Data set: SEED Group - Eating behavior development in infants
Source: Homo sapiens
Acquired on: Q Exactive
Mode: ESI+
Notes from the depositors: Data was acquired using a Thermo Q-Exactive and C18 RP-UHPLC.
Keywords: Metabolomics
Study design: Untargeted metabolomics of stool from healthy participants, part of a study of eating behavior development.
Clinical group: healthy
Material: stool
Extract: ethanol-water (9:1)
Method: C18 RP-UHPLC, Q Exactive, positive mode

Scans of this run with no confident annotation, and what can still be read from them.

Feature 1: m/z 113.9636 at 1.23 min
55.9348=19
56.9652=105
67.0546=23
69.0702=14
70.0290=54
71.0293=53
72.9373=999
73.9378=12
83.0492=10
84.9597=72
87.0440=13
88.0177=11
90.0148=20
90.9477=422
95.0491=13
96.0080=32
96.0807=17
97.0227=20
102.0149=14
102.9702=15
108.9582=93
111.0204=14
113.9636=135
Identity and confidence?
Probably not a sample metabolite as such: iron adduct ion, FeC2H4NO+. Confidence 0.97.

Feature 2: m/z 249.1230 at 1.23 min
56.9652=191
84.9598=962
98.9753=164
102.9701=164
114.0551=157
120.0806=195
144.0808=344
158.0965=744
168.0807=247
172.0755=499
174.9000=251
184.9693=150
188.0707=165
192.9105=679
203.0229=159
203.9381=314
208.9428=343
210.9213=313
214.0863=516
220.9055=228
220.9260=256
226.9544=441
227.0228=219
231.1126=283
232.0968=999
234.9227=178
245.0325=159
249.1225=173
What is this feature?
Ion formula probably C13H17N2O3+. Much of the strong signal is not assigned to this ion.

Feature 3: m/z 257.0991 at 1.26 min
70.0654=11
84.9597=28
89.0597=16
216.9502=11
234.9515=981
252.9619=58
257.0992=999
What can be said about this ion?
Ion formula probably C10H18NaO6+. This ion alone may not settle the call.

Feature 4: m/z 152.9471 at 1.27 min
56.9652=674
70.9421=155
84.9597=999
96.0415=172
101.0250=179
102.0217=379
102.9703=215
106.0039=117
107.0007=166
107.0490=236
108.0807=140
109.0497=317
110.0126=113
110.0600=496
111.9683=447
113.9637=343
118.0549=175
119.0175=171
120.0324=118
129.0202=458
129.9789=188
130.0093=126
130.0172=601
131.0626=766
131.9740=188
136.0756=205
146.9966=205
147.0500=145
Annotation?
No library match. No formula scored well.

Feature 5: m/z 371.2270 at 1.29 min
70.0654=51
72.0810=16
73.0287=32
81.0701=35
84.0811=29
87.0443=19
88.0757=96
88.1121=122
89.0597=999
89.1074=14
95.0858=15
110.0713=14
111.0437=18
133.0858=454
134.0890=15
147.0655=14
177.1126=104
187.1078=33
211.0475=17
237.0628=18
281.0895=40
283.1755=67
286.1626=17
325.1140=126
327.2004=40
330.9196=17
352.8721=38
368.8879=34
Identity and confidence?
[M+H]+ of C16H34O9, probably Octaethylene glycol, OCCOCCOCCOCCOCCOCCOCCOCCO. Confidence 0.82.
Chance of each structure for C16H34O9 [M+H]+: Octaethylene glycol, OCCOCCOCCOCCOCCOCCOCCOCCO: 82%; other: 18%
Annotated peaks: 327.2004 C14H31O8+; 283.1755 C12H27O7+; 177.1126 C8H17O4+; 89.0597 C4H9O2+

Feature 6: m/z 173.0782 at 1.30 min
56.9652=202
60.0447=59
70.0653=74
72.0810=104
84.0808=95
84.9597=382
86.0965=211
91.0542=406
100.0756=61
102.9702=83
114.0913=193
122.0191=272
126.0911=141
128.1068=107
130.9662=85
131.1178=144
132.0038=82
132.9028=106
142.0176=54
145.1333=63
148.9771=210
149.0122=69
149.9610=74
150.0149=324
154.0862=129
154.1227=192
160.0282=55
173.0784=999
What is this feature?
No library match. No formula scored well. By mass alone: 70.0653 C4H8N+. Often a marker: 70.0653 (proline immonium); isomers are possible.

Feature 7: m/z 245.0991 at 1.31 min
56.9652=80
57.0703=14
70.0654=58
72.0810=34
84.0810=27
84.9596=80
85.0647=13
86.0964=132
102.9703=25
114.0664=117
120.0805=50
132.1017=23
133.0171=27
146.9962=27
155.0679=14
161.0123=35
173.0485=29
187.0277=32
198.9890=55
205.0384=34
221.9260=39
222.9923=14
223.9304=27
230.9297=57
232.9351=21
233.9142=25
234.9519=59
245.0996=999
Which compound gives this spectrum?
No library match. No formula scored well. By mass alone: 120.0805 C8H10N+, 86.0964 C5H12N+, 85.0647 C5H9O+, 84.0810 C5H10N+, 72.0810 C4H10N+, 57.0703 C4H9+. Often a marker: 120.0805 (phenylalanine immonium), 86.0964 (leucine or isoleucine immonium), 84.0810 (lysine or pipecolate immonium); isomers are possible.

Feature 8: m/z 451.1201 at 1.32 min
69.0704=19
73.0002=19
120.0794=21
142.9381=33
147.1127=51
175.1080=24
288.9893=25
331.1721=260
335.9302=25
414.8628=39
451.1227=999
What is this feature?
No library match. No formula scored well. By mass alone: 147.1127 C6H15N2O2+, 69.0704 C5H9+.

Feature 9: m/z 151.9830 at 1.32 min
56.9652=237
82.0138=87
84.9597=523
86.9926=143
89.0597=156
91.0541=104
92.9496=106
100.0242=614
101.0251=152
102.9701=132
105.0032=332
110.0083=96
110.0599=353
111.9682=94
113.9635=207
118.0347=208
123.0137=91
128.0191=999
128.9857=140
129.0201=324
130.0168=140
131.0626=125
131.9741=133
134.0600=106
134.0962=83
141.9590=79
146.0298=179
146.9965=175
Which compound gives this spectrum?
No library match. No formula scored well.

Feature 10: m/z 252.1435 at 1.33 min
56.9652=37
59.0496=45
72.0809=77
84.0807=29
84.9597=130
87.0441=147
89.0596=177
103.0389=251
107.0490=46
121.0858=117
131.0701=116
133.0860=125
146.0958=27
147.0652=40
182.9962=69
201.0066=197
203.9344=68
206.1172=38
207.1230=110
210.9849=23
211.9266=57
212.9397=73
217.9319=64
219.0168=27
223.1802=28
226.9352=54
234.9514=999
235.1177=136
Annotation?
Ion C10H22NO6+, likely [M+NH4]+ of C10H18O6; structure open. Much of the strong signal is not assigned to this ion.

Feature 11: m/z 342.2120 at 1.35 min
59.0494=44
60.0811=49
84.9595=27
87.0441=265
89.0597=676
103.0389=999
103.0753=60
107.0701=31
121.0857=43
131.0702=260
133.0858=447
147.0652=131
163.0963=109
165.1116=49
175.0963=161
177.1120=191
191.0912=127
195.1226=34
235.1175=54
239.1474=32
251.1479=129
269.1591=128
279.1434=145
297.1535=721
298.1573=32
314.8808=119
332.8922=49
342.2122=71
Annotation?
[M+NH4]+ of C14H28O8; a weak lead is CCOC(=O)COCCOCCOCCOCCOCCO or something close to it. Confidence 0.51.
Chance of each structure for C14H28O8 [M+NH4]+: CCOC(=O)COCCOCCOCCOCCOCCO: 42%; other: 58%
Annotated peaks: 342.2122 precursor; 297.1535 C12H25O8+; 279.1434 C12H23O7+; 269.1591 C11H25O7+; 251.1479 C11H23O6+; 177.1120 C8H17O4+; 175.0963 C8H15O4+; 165.1116 C7H17O4+; 163.0963 C7H15O4+; 147.0652 C6H11O4+; 131.0702 C6H11O3+; 121.0857 C5H13O3+; 103.0753 C5H11O2+; 103.0389 C4H7O3+; 89.0597 C4H9O2+; 87.0441 C4H7O2+; 59.0494 C3H7O+

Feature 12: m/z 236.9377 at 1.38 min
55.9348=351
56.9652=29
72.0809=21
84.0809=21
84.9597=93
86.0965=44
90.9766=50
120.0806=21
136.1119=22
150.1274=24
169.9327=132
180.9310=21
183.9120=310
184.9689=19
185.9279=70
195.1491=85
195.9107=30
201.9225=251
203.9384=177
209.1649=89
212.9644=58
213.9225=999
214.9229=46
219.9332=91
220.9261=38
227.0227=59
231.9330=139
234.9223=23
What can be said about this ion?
Likely inorganic or metal-containing ion. Confidence 0.80.

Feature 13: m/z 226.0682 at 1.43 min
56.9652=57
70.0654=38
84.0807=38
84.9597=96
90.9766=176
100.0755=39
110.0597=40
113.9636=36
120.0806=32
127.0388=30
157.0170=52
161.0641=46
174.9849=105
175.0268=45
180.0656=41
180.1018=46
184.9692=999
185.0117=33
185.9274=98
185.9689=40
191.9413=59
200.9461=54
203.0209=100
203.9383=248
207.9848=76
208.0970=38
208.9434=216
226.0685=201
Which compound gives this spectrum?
The ion is C8H13NNaO5+. This ion alone may not settle the call. Much of the strong signal is not assigned to this ion.

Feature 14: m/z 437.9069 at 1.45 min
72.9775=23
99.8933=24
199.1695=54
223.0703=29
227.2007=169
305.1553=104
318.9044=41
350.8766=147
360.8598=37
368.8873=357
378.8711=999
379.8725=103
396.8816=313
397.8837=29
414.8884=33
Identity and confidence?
Likely inorganic or metal-containing ion. Confidence 0.80.

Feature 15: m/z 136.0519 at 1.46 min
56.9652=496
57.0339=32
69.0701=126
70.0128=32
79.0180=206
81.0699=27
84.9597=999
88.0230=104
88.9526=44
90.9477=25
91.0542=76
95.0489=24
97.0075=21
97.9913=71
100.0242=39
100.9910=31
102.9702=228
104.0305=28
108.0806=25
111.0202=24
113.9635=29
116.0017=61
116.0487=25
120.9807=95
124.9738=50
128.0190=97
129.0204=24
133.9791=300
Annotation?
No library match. No formula scored well. By mass alone: 91.0542 C7H7+, 79.0180 C5H3O+, 69.0701 C5H9+.

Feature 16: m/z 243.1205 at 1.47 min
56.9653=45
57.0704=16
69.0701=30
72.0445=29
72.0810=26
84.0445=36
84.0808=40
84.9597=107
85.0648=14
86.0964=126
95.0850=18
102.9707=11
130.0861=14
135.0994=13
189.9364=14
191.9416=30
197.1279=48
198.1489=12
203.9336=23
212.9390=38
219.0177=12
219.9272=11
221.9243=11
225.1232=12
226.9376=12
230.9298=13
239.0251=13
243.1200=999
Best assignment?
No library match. No formula scored well. By mass alone: 95.0850 C7H11+, 86.0964 C5H12N+, 85.0648 C5H9O+, 84.0808 C5H10N+, 84.0445 C4H6NO+, 72.0810 C4H10N+, 72.0445 C3H6NO+, 69.0701 C5H9+, 57.0704 C4H9+. Often a marker: 86.0964 (leucine or isoleucine immonium), 84.0808 (lysine or pipecolate immonium), 84.0445 (glutamate or glutamine fragment); isomers are possible.

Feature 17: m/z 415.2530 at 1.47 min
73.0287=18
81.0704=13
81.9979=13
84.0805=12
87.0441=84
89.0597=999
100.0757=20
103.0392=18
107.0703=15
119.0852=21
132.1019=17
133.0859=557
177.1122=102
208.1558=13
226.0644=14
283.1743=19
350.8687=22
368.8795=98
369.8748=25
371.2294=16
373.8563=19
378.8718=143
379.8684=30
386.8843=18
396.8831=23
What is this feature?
[M+H]+ of C18H38O10; probably Nonaethylene glycol, OCCOCCOCCOCCOCCOCCOCCOCCOCCO or a near isomer. Likely class: Organooxygen compounds. Confidence 0.78.
Chance of each structure for C18H38O10 [M+H]+: Nonaethylene glycol, OCCOCCOCCOCCOCCOCCOCCOCCOCCO: 42%; other: 58%
Annotated peaks: 177.1122 C8H17O4+; 89.0597 C4H9O2+; 87.0441 C4H7O2+

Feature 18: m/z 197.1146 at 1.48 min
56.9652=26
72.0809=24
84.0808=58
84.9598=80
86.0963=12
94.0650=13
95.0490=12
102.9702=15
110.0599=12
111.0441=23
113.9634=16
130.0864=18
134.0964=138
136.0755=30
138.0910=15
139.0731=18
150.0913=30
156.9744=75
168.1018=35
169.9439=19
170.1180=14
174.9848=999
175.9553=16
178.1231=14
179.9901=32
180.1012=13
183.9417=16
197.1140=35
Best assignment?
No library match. No formula scored well.

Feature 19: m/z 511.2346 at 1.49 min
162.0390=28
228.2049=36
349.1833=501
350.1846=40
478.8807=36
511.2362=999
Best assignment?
Ion formula probably C20H40NaO13+. This ion alone may not settle the call. Confidence 0.60.
Annotated peaks: 511.2362 precursor; 349.1833 C14H30NaO8+
